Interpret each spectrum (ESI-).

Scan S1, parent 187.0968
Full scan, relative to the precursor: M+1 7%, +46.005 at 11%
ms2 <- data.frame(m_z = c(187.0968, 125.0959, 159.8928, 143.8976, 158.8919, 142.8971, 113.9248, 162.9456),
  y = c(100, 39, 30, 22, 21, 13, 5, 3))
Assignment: Reads as inorganic or metal-containing ion. This scan alone may not settle the call. Observed at 1532 s. Collision energy 21.5.

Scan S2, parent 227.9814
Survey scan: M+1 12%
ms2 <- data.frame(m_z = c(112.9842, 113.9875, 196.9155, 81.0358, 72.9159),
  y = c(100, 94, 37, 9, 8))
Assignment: Reads as inorganic or metal-containing ion. Observed at 1533 s. Collision energy 21.5.

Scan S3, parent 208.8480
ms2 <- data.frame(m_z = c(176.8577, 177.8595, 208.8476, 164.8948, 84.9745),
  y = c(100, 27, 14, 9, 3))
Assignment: Reads as inorganic or metal-containing ion. Observed at 1534 s. Collision energy 21.5.

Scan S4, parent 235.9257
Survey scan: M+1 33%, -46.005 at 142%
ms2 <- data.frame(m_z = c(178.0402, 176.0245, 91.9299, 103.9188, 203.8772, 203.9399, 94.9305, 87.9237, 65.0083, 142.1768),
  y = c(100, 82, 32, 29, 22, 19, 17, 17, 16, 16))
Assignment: Reads as inorganic or metal-containing ion. This scan alone may not settle the call. Observed at 1534 s. Collision energy 21.5.

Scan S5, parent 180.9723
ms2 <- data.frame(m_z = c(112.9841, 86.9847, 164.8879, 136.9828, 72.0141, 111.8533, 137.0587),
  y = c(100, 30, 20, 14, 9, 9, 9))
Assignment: Reads as inorganic or metal-containing ion. The spectrum may be mixed. Observed at 1534 s. Collision energy 21.5.

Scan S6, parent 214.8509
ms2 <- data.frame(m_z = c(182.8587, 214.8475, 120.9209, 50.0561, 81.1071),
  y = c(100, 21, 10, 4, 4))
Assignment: Reads as inorganic or metal-containing ion. This scan alone may not settle the call. The spectrum may be mixed. Observed at 1534 s. Collision energy 21.5.

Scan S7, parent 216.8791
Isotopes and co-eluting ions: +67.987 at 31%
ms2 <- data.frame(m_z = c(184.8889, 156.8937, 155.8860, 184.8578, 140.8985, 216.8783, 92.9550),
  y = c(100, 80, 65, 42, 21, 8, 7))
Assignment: Reads as inorganic or metal-containing ion. Observed at 1535 s. Collision energy 21.5.

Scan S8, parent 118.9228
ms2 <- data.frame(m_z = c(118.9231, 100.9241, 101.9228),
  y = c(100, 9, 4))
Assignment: Reads as inorganic or metal-containing ion. This scan alone may not settle the call. The spectrum may be mixed. Observed at 1535 s. Collision energy 21.5.

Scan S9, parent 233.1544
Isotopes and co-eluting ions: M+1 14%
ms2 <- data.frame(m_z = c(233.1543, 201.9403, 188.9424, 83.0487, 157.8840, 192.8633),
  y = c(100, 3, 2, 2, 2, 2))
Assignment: Reads as inorganic or metal-containing ion. This scan alone may not settle the call. Observed at 1535 s. Collision energy 21.5.

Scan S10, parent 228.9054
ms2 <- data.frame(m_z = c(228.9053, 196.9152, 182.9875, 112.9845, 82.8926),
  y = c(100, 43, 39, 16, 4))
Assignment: Reads as inorganic or metal-containing ion. Observed at 1535 s. Collision energy 21.5.

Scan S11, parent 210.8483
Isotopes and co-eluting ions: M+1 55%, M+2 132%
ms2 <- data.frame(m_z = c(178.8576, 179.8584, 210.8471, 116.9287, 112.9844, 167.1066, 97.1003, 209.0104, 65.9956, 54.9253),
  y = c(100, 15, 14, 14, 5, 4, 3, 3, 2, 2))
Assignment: Reads as inorganic or metal-containing ion. Observed at 1536 s. Collision energy 21.5.

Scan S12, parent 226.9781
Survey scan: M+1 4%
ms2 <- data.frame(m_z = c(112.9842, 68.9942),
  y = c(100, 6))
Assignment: Reads as inorganic or metal-containing ion. This scan alone may not settle the call. Observed at 1536 s. Collision energy 21.5.

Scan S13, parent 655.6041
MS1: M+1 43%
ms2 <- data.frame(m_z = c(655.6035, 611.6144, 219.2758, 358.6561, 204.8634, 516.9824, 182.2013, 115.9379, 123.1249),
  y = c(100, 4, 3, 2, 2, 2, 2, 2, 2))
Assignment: Reads as inorganic or metal-containing ion. Observed at 1536 s. Collision energy 21.5.

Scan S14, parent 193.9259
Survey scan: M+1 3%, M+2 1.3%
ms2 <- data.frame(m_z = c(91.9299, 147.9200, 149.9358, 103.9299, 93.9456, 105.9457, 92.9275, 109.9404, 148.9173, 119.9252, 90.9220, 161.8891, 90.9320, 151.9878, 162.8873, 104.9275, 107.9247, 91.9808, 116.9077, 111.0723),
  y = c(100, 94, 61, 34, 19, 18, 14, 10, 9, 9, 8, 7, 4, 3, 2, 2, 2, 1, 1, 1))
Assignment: Reads as inorganic or metal-containing ion. Observed at 1537 s. Collision energy 21.5.

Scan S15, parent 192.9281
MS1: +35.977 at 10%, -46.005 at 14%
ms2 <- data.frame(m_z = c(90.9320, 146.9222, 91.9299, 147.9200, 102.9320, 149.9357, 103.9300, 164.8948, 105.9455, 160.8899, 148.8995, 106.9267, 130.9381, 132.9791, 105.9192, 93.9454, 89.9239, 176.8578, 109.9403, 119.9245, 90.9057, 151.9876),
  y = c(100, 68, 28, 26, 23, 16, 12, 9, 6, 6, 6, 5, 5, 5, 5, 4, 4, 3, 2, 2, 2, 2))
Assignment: Reads as inorganic or metal-containing ion. Observed at 1537 s. Collision energy 21.5.

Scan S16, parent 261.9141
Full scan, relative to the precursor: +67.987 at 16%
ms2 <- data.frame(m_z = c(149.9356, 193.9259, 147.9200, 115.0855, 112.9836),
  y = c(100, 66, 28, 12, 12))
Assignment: Reads as inorganic or metal-containing ion. Observed at 1537 s. Collision energy 21.5.

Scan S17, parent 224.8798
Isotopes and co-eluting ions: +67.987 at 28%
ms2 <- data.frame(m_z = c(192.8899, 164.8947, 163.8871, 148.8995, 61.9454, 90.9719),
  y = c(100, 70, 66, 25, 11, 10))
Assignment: Reads as inorganic or metal-containing ion. Observed at 1537 s. Collision energy 21.5.

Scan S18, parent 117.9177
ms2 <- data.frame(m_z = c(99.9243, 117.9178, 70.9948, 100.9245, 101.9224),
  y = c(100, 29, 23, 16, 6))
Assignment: Reads as inorganic or metal-containing ion. This scan alone may not settle the call. The spectrum may be mixed. Observed at 1538 s. Collision energy 21.5.

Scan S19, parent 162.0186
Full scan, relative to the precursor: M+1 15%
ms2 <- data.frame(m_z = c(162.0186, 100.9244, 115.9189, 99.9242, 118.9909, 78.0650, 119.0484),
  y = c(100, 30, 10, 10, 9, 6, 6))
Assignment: Reads as inorganic or metal-containing ion. Observed at 1538 s. Collision energy 21.5.

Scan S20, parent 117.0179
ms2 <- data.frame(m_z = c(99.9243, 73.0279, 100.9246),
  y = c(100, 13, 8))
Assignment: Reads as inorganic or metal-containing ion. The spectrum may be mixed. Observed at 1538 s. Collision energy 21.5.

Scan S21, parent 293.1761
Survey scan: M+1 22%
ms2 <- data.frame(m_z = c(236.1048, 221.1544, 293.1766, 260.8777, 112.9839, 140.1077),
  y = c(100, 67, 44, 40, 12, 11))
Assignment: Likely formula C17H26O4 ([M-H]-, ion C17H25O4-). Observed at 1538 s. Collision energy 21.5.

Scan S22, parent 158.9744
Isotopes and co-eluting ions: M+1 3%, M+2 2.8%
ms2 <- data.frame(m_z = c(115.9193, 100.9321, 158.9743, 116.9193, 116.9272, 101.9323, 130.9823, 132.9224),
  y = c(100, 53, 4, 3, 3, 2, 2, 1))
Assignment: Reads as inorganic or metal-containing ion. Observed at 1539 s. Collision energy 21.5.

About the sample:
Source: Solanum lycopersicum
Mass spectrometer: Thermo Q Exactive Plus Orbitrap
Study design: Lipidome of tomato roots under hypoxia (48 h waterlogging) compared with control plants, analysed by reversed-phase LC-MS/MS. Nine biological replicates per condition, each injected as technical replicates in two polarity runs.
Run details: treatment: hypoxia (48 h waterlogging); method: C30 reversed phase, negative mode; material: roots; strain: Moneymaker; extract: isopropanol/chloroform/methanol lipid extraction
Data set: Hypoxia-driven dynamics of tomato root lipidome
